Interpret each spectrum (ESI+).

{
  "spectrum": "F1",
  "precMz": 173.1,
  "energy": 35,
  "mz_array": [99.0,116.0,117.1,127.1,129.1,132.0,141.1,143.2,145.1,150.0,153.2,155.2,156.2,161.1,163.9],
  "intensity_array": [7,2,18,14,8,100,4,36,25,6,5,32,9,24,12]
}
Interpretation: Best ion formula, uncertain: C8H17N2O2+. Another ion of the same compound would help confirm this. Observed at 12.3 min.

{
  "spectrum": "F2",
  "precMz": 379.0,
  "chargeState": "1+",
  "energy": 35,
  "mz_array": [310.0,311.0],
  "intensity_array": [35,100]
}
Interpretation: Likely inorganic or metal-containing ion. A better scan would help confirm this. Observed at 12.3 min.

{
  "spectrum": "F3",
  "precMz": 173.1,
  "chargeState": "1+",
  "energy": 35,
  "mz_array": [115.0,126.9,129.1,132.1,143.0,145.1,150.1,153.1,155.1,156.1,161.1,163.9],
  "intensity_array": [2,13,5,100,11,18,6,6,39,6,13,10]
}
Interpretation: Best ion formula, uncertain: C8H17N2O2+. Another ion of the same compound would help confirm this. Observed at 12.3 min.

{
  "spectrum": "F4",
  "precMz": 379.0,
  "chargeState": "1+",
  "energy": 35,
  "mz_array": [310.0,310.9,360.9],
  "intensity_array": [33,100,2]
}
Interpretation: Likely inorganic or metal-containing ion. Observed at 12.3 min.

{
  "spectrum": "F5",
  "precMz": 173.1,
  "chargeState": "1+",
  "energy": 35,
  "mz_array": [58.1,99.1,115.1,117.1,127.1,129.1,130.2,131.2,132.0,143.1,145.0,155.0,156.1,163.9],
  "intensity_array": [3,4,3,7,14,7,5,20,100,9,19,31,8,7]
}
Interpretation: Best ion formula, uncertain: C8H17N2O2+. Another ion of the same compound would help confirm this. Observed at 12.4 min.

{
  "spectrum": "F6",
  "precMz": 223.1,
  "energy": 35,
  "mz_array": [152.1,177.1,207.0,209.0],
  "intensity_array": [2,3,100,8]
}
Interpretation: Likely siloxane background ion. A better scan would help confirm this. The spectrum may be mixed. Observed at 12.4 min.

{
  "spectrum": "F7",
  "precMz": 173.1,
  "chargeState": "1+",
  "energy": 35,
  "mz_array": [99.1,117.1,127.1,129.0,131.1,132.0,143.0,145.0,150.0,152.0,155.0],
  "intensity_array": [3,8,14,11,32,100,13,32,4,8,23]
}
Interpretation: Best ion formula, uncertain: C8H17N2O2+. Another ion of the same compound would help confirm this. Observed at 12.4 min.

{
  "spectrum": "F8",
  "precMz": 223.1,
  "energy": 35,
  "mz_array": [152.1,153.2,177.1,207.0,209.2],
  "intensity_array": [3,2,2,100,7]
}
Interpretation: Best ion formula, uncertain: C11H15N2O3+. Another ion of the same compound would help confirm this. Observed at 12.4 min.

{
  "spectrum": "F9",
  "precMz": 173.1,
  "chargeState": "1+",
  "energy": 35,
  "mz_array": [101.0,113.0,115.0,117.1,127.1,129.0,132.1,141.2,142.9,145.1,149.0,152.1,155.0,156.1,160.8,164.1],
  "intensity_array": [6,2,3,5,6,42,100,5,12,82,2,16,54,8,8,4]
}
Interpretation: Best ion formula, uncertain: C8H17N2O2+. Another ion of the same compound would help confirm this. Observed at 12.4 min.

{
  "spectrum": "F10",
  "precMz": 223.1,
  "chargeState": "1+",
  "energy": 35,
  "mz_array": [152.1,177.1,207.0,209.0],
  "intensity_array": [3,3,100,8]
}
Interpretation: Best ion formula, uncertain: C11H15N2O3+. Another ion of the same compound would help confirm this. Observed at 12.4 min.

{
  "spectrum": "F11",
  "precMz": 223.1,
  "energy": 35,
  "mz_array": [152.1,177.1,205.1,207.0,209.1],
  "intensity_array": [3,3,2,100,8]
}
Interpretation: Likely siloxane background ion. A better scan would help confirm this. Observed at 12.5 min.

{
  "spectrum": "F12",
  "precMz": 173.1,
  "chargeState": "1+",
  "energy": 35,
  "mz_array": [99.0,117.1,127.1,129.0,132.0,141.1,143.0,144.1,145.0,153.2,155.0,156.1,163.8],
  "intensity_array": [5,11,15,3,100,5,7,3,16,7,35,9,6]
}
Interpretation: Best ion formula, uncertain: C8H17N2O2+. Another ion of the same compound would help confirm this. Observed at 12.6 min.

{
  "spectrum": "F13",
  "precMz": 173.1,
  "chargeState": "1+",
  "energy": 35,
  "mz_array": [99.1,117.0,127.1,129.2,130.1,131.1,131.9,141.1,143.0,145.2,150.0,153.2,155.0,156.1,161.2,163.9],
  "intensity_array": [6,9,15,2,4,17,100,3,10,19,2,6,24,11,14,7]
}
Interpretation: Best ion formula, uncertain: C8H17N2O2+. Another ion of the same compound would help confirm this. Observed at 12.6 min.

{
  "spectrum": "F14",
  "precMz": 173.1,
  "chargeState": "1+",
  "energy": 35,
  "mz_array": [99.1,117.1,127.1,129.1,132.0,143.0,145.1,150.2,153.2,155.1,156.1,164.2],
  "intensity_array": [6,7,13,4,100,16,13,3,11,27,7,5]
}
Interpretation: Best ion formula, uncertain: C8H17N2O2+. Another ion of the same compound would help confirm this. Observed at 12.8 min.

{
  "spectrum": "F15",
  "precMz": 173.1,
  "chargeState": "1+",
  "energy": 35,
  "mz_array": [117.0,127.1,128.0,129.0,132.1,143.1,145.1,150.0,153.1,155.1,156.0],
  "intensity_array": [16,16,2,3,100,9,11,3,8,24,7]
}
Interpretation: Best ion formula, uncertain: C8H17N2O2+. Another ion of the same compound would help confirm this. Observed at 12.8 min.

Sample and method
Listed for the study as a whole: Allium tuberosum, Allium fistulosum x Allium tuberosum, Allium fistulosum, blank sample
Mass spectrometer: LTQ-FT (Thermo Fisher Scientific)
Sample: cultivar: Nakamidori; tissue: leaf; organism: Allium fistulosum x Allium tuberosum
Study: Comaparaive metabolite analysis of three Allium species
